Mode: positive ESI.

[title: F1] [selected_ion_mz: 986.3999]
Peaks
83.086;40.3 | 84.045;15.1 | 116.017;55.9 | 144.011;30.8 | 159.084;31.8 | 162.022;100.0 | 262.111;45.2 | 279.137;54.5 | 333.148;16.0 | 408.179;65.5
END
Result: By mass alone: 84.045 C4H6NO+, 83.086 C6H11+. Formula: undetermined. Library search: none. Collision energy 27.5.

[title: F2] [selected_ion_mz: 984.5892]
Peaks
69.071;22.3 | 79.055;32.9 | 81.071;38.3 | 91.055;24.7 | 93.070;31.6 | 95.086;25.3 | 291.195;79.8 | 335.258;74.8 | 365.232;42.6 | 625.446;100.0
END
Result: By mass alone: 95.086 C7H11+, 93.070 C7H9+, 91.055 C7H7+, 81.071 C6H9+, 79.055 C6H7+. Formula: undetermined. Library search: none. Collision energy 27.5.

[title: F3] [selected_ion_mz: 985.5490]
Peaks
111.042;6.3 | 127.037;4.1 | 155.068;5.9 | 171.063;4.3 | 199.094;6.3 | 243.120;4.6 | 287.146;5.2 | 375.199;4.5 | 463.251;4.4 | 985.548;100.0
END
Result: Formula: undetermined. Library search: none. Collision energy 27.5.

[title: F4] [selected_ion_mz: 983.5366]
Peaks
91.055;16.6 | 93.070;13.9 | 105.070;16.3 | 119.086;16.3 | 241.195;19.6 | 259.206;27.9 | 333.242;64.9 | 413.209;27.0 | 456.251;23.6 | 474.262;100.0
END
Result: By mass alone: 119.086 C9H11+, 105.070 C8H9+, 93.070 C7H9+, 91.055 C7H7+. Formula: undetermined. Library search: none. Collision energy 27.5.

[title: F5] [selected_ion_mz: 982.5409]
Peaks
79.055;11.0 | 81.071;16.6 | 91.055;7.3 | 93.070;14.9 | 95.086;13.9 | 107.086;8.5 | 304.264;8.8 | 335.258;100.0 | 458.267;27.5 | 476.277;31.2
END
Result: By mass alone: 107.086 C8H11+, 95.086 C7H11+, 93.070 C7H9+, 91.055 C7H7+, 81.071 C6H9+, 79.055 C6H7+. Formula: undetermined. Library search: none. Collision energy 27.5.

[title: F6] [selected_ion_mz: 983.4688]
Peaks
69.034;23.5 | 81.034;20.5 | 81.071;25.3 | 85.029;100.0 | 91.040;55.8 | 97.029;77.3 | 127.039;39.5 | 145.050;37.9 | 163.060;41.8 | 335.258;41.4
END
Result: By mass alone: 127.039 C6H7O3+, 97.029 C5H5O2+, 91.040 C3H7O3+, 85.029 C4H5O2+, 81.071 C6H9+, 81.034 C5H5O+. Formula: undetermined. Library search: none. Collision energy 27.5.

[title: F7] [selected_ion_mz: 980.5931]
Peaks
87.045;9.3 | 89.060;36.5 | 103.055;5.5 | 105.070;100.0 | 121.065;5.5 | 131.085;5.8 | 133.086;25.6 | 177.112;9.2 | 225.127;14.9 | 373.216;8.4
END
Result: By mass alone: 133.086 C6H13O3+, 131.085 C10H11+, 121.065 C8H9O+, 105.070 C8H9+, 103.055 C8H7+, 89.060 C4H9O2+, 87.045 C4H7O2+. Formula: undetermined. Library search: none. Collision energy 27.5.

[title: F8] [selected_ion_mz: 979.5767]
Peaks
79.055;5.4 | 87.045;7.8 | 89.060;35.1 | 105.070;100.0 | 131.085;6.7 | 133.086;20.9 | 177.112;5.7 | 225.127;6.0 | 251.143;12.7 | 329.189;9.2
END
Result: By mass alone: 133.086 C6H13O3+, 131.085 C10H11+, 105.070 C8H9+, 89.060 C4H9O2+, 87.045 C4H7O2+, 79.055 C6H7+. Formula: undetermined. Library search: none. Collision energy 27.5.

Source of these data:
Source given for the study: Cucurbita moschata
Instrument: Q Exactive
Title: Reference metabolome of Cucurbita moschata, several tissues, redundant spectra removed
